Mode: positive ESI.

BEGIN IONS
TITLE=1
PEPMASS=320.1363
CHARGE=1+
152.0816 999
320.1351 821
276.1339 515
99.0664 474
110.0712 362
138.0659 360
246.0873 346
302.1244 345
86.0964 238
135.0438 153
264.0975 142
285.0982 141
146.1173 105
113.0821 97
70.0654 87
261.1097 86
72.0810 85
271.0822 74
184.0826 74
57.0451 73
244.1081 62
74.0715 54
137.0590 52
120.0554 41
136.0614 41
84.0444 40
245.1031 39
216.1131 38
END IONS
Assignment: Mass differences fit H2O + NH3 to 285.0982. By mass alone: 152.0816 C7H10N3O+, 146.1173 C7H16NO2+, 138.0659 C6H8N3O+, 113.0821 C4H9N4+, 110.0712 C5H8N3+, 99.0664 C3H7N4+, 86.0964 C5H12N+, 74.0715 C2H8N3+, 72.0810 C4H10N+, 70.0654 C4H8N+, 57.0451 C2H5N2+. RT 2.5 min.

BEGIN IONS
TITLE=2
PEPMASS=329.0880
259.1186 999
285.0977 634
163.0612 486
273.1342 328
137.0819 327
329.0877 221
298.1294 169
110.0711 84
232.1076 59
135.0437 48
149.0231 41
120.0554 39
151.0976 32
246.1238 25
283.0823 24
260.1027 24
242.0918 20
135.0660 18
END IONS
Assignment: Mass differences fit CO2 to 285.0977. By mass alone: 110.0711 C5H8N3+. RT 2.5 min.

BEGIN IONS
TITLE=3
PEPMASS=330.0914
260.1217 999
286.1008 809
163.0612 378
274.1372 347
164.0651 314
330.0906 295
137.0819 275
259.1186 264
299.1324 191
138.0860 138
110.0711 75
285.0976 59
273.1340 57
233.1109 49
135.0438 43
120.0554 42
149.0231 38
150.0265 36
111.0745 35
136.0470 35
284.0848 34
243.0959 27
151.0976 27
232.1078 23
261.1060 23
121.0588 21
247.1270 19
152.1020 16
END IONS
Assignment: Mass differences fit CO2 to 286.1008. By mass alone: 137.0819 C6H9N4+, 110.0711 C5H8N3+. RT 2.5 min.

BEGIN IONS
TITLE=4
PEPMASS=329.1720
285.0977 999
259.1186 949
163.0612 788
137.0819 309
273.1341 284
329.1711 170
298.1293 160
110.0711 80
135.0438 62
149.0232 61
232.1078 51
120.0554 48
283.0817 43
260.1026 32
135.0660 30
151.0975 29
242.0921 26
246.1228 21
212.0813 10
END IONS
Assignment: Mass differences fit CH5N to 298.1293. By mass alone: 137.0819 C6H9N4+, 110.0711 C5H8N3+. RT 2.5 min.

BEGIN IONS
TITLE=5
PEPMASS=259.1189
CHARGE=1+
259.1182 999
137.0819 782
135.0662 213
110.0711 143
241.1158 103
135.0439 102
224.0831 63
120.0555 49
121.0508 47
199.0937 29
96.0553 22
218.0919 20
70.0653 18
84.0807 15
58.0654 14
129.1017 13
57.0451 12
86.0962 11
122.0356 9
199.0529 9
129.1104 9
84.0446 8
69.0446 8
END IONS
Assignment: Candidate ion formulas, none certain: C13H15N4O2+ 0.57. Top candidate: [M+H]+ of C13H14N4O2. Assuming C13H15N4O2+: fragments: 137.0819 C6H9N4+, 135.0662 C6H7N4+, 135.0439 C8H7O2+, 121.0508 C5H5N4+, 120.0555 C6H6N3+, 110.0711 C5H8N3+. RT 2.5 min.

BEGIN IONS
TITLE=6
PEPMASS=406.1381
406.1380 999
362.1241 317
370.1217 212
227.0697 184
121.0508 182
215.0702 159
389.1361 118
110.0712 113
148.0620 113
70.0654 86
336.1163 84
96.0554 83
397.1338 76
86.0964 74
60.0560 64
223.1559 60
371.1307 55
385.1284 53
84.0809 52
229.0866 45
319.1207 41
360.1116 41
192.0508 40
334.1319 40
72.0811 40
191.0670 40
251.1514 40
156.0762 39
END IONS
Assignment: By mass alone: 156.0762 C6H10N3O2+, 148.0620 C6H6N5+, 121.0508 C5H5N4+, 110.0712 C5H8N3+, 96.0554 C4H6N3+, 86.0964 C5H12N+, 84.0809 C5H10N+, 72.0811 C4H10N+, 70.0654 C4H8N+. RT 2.5 min.

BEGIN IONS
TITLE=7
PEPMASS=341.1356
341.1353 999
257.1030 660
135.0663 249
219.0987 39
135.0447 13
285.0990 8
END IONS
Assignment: Likely formula C16H16N6O3 ([M+H]+, ion C16H17N6O3+). Confidence 0.74. RT 2.5 min.
Annotated peaks: 341.1353 precursor | 257.1030 C13H13N4O2+ loss of C3H4N2O | 219.0987 C9H11N6O+ | 135.0663 C6H7N4+
Candidates for C16H16N6O3 [M+H]+, with the chance of each: clathridimine, CN1C(=N)NC(=Nc2nc(Cc3ccc4c(c3)OCO4)cn2C)C1=O: 25% | Cc1noc(CNc2ncc(Cc3ccc4c(c3)OCO4)c(N)n2)n1 (in silico): 5% | other: 70%

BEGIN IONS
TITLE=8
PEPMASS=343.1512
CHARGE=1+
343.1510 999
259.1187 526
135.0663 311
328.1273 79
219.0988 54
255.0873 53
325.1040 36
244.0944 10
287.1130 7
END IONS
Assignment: Tentative composition C18H24NaO5+. This ion alone may not settle the call. RT 2.5 min.

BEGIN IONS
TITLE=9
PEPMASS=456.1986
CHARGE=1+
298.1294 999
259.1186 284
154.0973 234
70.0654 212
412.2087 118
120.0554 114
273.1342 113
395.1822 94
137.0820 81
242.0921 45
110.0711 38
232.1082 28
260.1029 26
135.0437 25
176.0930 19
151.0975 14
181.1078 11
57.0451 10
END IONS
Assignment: Mass differences fit CO2 to 412.2087. By mass alone: 154.0973 C7H12N3O+, 137.0820 C6H9N4+, 120.0554 C6H6N3+, 70.0654 C4H8N+. Candidate ion formulas, none certain: C21H26N7O5+ 0.38. RT 2.5 min.

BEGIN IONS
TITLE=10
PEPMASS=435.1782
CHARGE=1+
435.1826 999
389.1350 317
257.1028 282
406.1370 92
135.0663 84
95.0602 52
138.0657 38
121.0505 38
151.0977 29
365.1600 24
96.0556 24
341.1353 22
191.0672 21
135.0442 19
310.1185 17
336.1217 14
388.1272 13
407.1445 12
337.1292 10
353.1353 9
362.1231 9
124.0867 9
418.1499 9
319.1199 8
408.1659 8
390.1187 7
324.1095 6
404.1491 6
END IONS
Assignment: By mass alone: 151.0977 C7H11N4+, 138.0657 C6H8N3O+, 135.0663 C6H7N4+, 121.0505 C5H5N4+, 96.0556 C4H6N3+, 95.0602 C5H7N2+. RT 2.5 min.

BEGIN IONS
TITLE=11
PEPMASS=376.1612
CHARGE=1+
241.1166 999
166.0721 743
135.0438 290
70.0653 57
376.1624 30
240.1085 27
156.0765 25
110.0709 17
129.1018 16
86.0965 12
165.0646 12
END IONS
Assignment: Candidate ion formulas, none certain: C17H22N5O5+ 0.77. Top candidate: [M+H]+ of C17H21N5O5. Assuming C17H22N5O5+: fragments: 166.0721 C6H8N5O+, 135.0438 C8H7O2+, 70.0653 C4H8N+. RT 2.5 min.

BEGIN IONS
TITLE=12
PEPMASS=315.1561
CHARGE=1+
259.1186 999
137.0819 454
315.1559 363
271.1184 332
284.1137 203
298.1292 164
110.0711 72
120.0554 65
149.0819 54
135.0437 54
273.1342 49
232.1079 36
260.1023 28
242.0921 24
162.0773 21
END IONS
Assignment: Likely formula C15H18N6O2 ([M+H]+, ion C15H19N6O2+). Likely class: Benzodioxoles. Confidence 0.84. RT 2.5 min.
Annotated peaks: 315.1559 precursor | 298.1292 C15H16N5O2+ loss of NH3 | 284.1137 C14H14N5O2+ loss of CH5N | 273.1342 C14H17N4O2+ loss of CH2N2 | 271.1184 C14H15N4O2+ loss of CH4N2 | 259.1186 C13H15N4O2+ loss of C2H4N2 | 149.0819 C7H9N4+ | 137.0819 C6H9N4+ | 135.0437 C8H7O2+ | 120.0554 C6H6N3+ | 110.0711 C5H8N3+

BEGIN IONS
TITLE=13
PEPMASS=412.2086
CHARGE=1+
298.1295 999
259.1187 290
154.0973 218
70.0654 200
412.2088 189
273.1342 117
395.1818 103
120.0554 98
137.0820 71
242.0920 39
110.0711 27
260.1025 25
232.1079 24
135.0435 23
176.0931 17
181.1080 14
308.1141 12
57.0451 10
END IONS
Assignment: Tentative composition C20H26N7O3+. Confidence 0.76. RT 2.5 min.
Annotated peaks: 412.2088 precursor | 395.1818 C20H23N6O3+ loss of NH3 | 298.1295 C15H16N5O2+ | 273.1342 C14H17N4O2+ | 259.1187 C13H15N4O2+ | 154.0973 C7H12N3O+ | 137.0820 C6H9N4+ | 120.0554 C6H6N3+ | 70.0654 C4H8N+

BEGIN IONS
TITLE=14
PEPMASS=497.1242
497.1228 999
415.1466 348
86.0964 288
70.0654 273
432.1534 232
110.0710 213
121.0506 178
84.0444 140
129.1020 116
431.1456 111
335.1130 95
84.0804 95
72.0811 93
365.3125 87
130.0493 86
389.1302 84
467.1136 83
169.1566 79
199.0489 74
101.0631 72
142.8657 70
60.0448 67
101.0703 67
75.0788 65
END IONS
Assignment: Mass differences fit CH2O to 467.1136. By mass alone: 130.0493 C5H8NO3+, 129.1020 C6H13N2O+, 121.0506 C5H5N4+, 110.0710 C5H8N3+, 101.0703 C4H9N2O+, 86.0964 C5H12N+, 84.0804 C5H10N+, 84.0444 C4H6NO+, 72.0811 C4H10N+, 70.0654 C4H8N+, 60.0448 C2H6NO+. RT 2.6 min.

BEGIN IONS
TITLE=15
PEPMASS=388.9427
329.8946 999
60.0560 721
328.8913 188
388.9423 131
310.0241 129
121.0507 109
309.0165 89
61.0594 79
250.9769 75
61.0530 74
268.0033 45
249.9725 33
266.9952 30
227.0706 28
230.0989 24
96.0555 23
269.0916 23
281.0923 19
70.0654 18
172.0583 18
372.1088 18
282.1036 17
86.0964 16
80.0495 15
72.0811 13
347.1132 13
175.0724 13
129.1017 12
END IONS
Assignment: Tentative composition C11H12Br2N5O+. The selected precursor is its M+1 isotope peak. RT 2.6 min.

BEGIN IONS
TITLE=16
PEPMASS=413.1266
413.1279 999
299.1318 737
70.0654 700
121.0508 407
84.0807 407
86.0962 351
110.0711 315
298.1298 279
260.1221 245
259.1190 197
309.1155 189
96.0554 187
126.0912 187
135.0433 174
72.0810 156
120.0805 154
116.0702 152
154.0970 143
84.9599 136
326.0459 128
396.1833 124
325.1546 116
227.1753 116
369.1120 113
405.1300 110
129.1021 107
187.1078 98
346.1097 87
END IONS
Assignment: By mass alone: 154.0970 C7H12N3O+, 129.1021 C6H13N2O+, 126.0912 C7H12NO+, 121.0508 C5H5N4+, 120.0805 C8H10N+, 116.0702 C5H10NO2+, 110.0711 C5H8N3+, 96.0554 C4H6N3+, 86.0962 C5H12N+, 84.0807 C5H10N+, 72.0810 C4H10N+, 70.0654 C4H8N+. RT 2.6 min.

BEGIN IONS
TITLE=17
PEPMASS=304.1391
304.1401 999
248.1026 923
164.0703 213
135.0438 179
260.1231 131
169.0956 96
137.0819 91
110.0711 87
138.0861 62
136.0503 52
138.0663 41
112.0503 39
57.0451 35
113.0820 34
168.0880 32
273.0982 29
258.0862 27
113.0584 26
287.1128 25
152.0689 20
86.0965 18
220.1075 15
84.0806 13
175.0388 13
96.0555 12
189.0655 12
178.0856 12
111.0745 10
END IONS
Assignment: Likely formula C14H17N5O3 ([M+H]+, ion C14H18N5O3+). Confidence 0.71. RT 2.6 min.
Annotated peaks: 304.1401 precursor | 248.1026 C12H14N3O3+ loss of C2H4N2 | 169.0956 C6H11N5O+• | 164.0703 C9H10NO2+ | 138.0663 C6H8N3O+ | 137.0819 C6H9N4+ | 136.0503 C6H6N3O+ | 135.0438 C8H7O2+ | 112.0503 C4H6N3O+ | 110.0711 C5H8N3+

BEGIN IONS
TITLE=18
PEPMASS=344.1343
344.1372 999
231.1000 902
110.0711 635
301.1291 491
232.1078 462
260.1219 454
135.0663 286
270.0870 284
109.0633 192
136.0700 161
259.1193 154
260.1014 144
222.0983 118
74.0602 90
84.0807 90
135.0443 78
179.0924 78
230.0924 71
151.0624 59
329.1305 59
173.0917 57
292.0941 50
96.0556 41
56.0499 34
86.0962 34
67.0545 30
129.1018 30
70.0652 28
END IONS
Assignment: Mass differences fit HNCO to 301.1291. By mass alone: 173.0917 C7H13N2O3+, 135.0663 C6H7N4+, 110.0711 C5H8N3+, 84.0807 C5H10N+, 74.0602 C3H8NO+. RT 2.6 min.

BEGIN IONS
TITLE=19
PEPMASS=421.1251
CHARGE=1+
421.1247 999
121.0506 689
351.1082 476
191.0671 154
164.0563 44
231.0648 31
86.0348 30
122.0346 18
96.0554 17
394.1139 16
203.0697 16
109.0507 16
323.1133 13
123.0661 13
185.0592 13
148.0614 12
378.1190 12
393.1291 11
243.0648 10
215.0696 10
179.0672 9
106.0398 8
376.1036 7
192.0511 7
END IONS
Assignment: Candidate ion formulas, none certain: C20H17N6O5+ 0.51. Top candidate: [M+H]+ of C20H16N6O5. Assuming C20H17N6O5+: assigned ions: 351.1082 C18H15N4O4+, 231.0648 C13H11O4+, 191.0671 C7H7N6O+, 164.0563 C6H6N5O+, 121.0506 C5H5N4+. RT 2.6 min.

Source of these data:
Source given for the study: environmental samples
Instrument: Q Exactive
Study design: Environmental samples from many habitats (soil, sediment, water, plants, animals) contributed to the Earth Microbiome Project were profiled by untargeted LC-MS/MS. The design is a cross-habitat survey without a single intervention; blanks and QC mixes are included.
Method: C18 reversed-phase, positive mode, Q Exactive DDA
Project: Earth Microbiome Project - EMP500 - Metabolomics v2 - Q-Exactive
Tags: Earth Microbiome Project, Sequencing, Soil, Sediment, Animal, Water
